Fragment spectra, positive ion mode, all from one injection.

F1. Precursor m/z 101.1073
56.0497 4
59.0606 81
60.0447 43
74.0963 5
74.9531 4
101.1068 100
Small ions: 74.0963 C4H12N+, 59.0606 C2H7N2+, 56.0497 C3H6N+. Eluted at 0.4 min.

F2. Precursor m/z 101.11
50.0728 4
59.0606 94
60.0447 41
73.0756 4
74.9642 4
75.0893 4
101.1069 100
Unassigned. Eluted at 1.5 min.

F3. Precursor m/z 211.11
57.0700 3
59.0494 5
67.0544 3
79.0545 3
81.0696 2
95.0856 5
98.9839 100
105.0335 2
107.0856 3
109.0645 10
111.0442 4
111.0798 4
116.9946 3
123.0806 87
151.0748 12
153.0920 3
Small ions: 123.0806 C8H11O+, 109.0645 C7H9O+. Eluted at 3.7 min.

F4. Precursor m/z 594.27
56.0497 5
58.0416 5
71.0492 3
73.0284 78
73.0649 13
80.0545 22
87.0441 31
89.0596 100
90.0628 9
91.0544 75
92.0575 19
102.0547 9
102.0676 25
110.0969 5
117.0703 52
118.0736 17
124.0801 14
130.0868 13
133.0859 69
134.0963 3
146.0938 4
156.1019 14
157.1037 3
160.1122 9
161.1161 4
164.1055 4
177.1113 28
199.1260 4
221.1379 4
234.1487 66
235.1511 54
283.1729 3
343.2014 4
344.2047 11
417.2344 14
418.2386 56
Small ions: 160.1122 C11H14N+, 156.1019 C8H14NO2+, 133.0859 C6H13O3+, 130.0868 C6H12NO2+, 117.0703 C9H9+, 110.0969 C7H12N+, 102.0547 C4H8NO2+, 91.0544 C7H7+, 89.0596 C4H9O2+, 87.0441 C4H7O2+, 73.0649 C4H9O+, 73.0284 C3H5O2+. Commonly read as 133.0859 (polyethylene glycol unit), 91.0544 (benzyl or tropylium), 89.0596 (polyethylene glycol unit), though other structures fit. Eluted at 3.7 min.

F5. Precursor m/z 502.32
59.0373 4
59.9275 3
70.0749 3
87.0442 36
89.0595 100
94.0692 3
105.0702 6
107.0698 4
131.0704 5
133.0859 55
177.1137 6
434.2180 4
Small ions: 133.0859 C6H13O3+, 131.0704 C6H11O3+, 105.0702 C8H9+, 89.0595 C4H9O2+, 87.0442 C4H7O2+. Commonly read as 133.0859 (polyethylene glycol unit), 89.0595 (polyethylene glycol unit), though other structures fit. Eluted at 3.7 min.

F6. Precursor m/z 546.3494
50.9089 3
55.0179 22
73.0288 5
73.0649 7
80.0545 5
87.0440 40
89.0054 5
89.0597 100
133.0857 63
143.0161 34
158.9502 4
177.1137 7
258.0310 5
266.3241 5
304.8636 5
Small ions: 133.0857 C6H13O3+, 89.0597 C4H9O2+, 87.0440 C4H7O2+, 73.0649 C4H9O+, 55.0179 C3H3O+. Commonly read as 133.0857 (polyethylene glycol unit), 89.0597 (polyethylene glycol unit), though other structures fit. Eluted at 3.7 min.

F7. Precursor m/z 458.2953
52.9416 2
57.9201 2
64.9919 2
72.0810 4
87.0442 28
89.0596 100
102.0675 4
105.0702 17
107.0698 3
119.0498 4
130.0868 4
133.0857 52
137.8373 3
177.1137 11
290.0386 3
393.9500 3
Small ions: 133.0857 C6H13O3+, 105.0702 C8H9+, 89.0596 C4H9O2+, 87.0442 C4H7O2+. Commonly read as 133.0857 (polyethylene glycol unit), 89.0596 (polyethylene glycol unit), though other structures fit. Eluted at 3.7 min.

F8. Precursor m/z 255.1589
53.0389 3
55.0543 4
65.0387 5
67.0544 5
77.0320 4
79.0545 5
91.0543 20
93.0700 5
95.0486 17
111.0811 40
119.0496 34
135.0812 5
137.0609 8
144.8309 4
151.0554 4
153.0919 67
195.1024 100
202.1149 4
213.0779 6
Small ions: 91.0543 C7H7+, 79.0545 C6H7+. Commonly read as 91.0543 (benzyl or tropylium), though other structures fit. Eluted at 3.8 min.

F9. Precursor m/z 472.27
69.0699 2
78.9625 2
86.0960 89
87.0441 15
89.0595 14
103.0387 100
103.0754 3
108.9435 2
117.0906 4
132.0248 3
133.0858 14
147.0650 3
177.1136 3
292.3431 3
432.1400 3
Small ions: 133.0858 C6H13O3+, 103.0387 C4H7O3+, 89.0595 C4H9O2+, 87.0441 C4H7O2+, 86.0960 C5H12N+. Commonly read as 86.0960 (leucine or isoleucine immonium), though other structures fit. Eluted at 3.8 min.

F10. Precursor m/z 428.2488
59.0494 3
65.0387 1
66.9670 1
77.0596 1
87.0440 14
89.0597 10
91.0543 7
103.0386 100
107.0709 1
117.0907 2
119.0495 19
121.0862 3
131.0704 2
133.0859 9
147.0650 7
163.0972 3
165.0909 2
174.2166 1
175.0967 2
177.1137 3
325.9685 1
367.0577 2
Small ions: 147.0650 C6H11O4+, 133.0859 C6H13O3+, 103.0386 C4H7O3+, 91.0543 C7H7+, 89.0597 C4H9O2+, 87.0440 C4H7O2+. Eluted at 3.8 min.

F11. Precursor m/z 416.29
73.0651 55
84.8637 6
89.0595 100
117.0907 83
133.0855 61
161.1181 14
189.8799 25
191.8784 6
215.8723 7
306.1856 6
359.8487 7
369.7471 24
Small ions: 133.0855 C6H13O3+, 117.0907 C6H13O2+, 89.0595 C4H9O2+, 73.0651 C4H9O+. Commonly read as 133.0855 (polyethylene glycol unit), 89.0595 (polyethylene glycol unit), though other structures fit. Eluted at 3.9 min.

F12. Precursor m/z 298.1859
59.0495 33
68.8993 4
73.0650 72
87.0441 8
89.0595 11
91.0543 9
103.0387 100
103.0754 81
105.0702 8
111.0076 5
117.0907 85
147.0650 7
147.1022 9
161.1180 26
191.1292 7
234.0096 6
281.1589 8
Small ions: 117.0907 C6H13O2+, 103.0754 C5H11O2+, 91.0543 C7H7+, 89.0595 C4H9O2+, 87.0441 C4H7O2+, 73.0650 C4H9O+, 59.0495 C3H7O+. Eluted at 4.2 min.

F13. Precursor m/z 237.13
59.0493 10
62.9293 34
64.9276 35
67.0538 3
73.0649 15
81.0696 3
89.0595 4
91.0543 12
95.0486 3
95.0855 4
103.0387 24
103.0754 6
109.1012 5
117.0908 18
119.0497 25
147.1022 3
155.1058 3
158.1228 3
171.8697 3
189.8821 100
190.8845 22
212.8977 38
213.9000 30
Small ions: 109.1012 C8H13+, 91.0543 C7H7+, 73.0649 C4H9O+, 59.0493 C3H7O+. Eluted at 4.4 min.

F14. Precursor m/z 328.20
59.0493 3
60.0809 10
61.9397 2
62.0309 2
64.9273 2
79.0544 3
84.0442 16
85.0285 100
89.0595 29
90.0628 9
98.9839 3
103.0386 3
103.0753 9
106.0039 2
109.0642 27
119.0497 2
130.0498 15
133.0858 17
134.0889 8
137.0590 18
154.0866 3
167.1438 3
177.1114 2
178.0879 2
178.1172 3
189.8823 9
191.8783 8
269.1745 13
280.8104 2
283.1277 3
Small ions: 133.0858 C6H13O3+, 103.0753 C5H11O2+, 89.0595 C4H9O2+, 85.0285 C4H5O2+, 84.0442 C4H6NO+, 60.0809 C3H10N+. Commonly read as 133.0858 (polyethylene glycol unit), 89.0595 (polyethylene glycol unit), 85.0285 (the acylcarnitine marker), though other structures fit. Eluted at 4.4 min.

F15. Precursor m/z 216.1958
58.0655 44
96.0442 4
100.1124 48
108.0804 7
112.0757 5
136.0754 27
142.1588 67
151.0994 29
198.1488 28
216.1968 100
Small ions: 142.1588 C9H20N+, 100.1124 C6H14N+, 58.0655 C3H8N+. Eluted at 4.4 min.

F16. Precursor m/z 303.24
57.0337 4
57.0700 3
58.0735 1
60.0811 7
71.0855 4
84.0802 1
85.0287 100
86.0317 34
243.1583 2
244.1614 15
Small ions: 85.0287 C4H5O2+, 60.0811 C3H10N+. Commonly read as 85.0287 (the acylcarnitine marker), though other structures fit. Eluted at 4.4 min.

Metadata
Sample origin: Homo sapiens
Acquired on: Q Exactive
Preparation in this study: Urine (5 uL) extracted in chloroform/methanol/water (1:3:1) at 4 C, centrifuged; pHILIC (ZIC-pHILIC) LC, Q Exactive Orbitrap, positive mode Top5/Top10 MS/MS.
This injection: clinical group: resistant hypertension patients; extract: chloroform/methanol/water (1:3:1); smoking: NonSmoker; material: urine; method: pHILIC, Q Exactive, positive mode MS/MS
Project: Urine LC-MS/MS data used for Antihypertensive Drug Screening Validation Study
